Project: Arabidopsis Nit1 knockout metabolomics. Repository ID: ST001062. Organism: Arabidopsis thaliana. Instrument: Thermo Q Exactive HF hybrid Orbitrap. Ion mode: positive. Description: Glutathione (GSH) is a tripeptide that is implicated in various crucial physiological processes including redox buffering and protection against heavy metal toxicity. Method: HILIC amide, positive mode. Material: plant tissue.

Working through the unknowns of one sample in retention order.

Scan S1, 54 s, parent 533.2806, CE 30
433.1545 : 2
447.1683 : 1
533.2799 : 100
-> C35H37N2O3+; most likely C35H36N2O3 as [M+H]+. No structure assigned. Class: Benzopyrans.
Peaks: 433.1545: C28H21N2O3+ loss of C7H16; 533.2799: C35H37N2O3+ (precursor)
Possible structures for C35H36N2O3 [M+H]+ (probability): CCCCCCN(CC)c1ccc2c(c1)Oc1cc(C)c(Nc3ccccc3)cc1C21OC(=O)c2ccccc21: 13%; 2-Anilino-3-methyl-6-(dibutylamino)fluoran, CCCCN(CCCC)c1ccc2c(c1)Oc1cc(C)c(Nc3ccccc3)cc1C21OC(=O)c2ccccc21: 10%; CCCCCCN(CC)c1ccc2c(c1)Oc1ccc(N(C)c3ccccc3)cc1C21OC(=O)c2ccccc21: 3%; other: 74%

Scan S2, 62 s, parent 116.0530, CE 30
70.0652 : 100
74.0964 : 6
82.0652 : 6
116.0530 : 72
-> C5H10NS+; most likely C5H9NS as [M+H]+. No structure assigned. The spectrum may be mixed.
Peaks: 70.0652: C4H8N+ loss of CH2S; 82.0652: C5H8N+ loss of H2S; 116.0530: C5H10NS+ (precursor)

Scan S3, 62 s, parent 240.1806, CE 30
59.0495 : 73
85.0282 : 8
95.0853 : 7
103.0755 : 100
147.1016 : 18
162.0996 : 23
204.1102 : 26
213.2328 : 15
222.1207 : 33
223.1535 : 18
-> Tentatively Tetraglyme, COCCOCCOCCOCCOC (C10H22O5, [M+NH4]+).
Peaks: 59.0495: C3H7O+ loss of C7H19NO4; 85.0282: C4H5O2+ loss of C6H21NO3; 95.0853: C7H11+ loss of C3H15NO5; 103.0755: C5H11O2+ loss of C5H15NO3; 147.1016: C7H15O3+ loss of C3H11NO2; 223.1535: C10H23O5+ loss of NH3
Possible structures for C10H22O5 [M+NH4]+ (probability): Tetraglyme, COCCOCCOCCOCCOC: 62%; other: 38%

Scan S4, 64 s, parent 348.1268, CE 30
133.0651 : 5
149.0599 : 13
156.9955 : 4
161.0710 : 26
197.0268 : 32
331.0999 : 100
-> [M+NH4]+ of C18H18O4S; probably 4,4'-Sulfonylbis[2-(prop-2-en-1-yl)phenol], C=CCc1cc(S(=O)(=O)c2ccc(O)c(CC=C)c2)ccc1O or a near isomer.
Peaks: 133.0651: C9H9O+; 149.0599: C9H9O2+ loss of C9H13NO2S; 156.9955: C6H5O3S+ loss of C12H17NO; 197.0268: C9H9O3S+ loss of C9H13NO; 331.0999: C18H19O4S+ loss of NH3
Possible structures for C18H18O4S [M+NH4]+ (probability): 4,4'-Sulfonylbis[2-(prop-2-en-1-yl)phenol], C=CCc1cc(S(=O)(=O)c2ccc(O)c(CC=C)c2)ccc1O: 46%; 1-prop-2-enoxy-4-(4-prop-2-enoxyphenyl)sulfonylbenzene, C=CCOc1ccc(S(=O)(=O)c2ccc(OCC=C)cc2)cc1: 12%; other: 42%

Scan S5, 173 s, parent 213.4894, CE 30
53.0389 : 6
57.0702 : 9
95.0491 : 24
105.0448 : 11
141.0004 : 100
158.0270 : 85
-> Not annotated.

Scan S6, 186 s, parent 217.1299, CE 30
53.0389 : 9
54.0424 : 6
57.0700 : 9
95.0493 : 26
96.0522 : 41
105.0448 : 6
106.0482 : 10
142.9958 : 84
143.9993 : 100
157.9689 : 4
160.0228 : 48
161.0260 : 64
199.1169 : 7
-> Small ions: 95.0493 C6H7O+, 57.0700 C4H9+, 53.0389 C4H5+.

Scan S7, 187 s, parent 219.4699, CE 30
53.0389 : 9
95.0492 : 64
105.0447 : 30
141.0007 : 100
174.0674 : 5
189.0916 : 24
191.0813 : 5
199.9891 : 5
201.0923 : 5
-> Unknown.

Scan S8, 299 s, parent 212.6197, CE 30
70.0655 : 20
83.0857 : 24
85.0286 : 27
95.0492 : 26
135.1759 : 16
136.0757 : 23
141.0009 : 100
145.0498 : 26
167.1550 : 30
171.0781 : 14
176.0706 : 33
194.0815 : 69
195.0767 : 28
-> No annotation.

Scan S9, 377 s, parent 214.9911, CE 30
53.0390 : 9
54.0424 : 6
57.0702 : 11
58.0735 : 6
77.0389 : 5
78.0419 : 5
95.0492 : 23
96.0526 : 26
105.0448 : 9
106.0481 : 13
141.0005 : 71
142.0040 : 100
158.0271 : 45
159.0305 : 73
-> Unknown.

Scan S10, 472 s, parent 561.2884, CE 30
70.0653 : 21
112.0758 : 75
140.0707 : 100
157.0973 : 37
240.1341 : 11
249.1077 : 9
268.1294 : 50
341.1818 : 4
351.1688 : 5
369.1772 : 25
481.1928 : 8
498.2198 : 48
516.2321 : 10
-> Small ions: 157.0973 C7H13N2O2+, 140.0707 C7H10NO2+, 112.0758 C6H10NO+, 70.0653 C4H8N+. Possible markers: 70.0653 (proline immonium). Ranked ion formulas (unconfirmed): C23H41N6O10+ (score 0.18, explains 88%).

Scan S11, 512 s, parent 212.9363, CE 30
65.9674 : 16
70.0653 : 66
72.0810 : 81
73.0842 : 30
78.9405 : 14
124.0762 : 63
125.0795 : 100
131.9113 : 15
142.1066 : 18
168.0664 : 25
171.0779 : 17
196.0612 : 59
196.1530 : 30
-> No confident match or formula.

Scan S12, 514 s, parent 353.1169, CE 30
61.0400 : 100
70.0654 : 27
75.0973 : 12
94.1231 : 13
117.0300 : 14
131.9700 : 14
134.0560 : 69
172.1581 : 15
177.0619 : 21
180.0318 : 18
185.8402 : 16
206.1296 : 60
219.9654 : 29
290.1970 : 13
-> Likely Allantoic acid, NC(=O)NC(NC(N)=O)C(=O)O (C4H8N4O4, [2M+H]+). Another ion of the same compound would help confirm this.
Peaks: 117.0300: C3H5N2O3+; 134.0560: C3H8N3O3+; 177.0619: C4H9N4O4+ loss of C4H8N4O4

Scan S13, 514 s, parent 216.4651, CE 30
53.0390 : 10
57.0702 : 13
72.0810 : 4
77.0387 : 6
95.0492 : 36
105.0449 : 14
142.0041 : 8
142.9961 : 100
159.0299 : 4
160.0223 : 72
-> Not annotated. The spectrum may be mixed.

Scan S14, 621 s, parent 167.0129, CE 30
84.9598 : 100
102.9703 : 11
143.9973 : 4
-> Reads as calcium adduct ion (CaC5H7N2O2+).
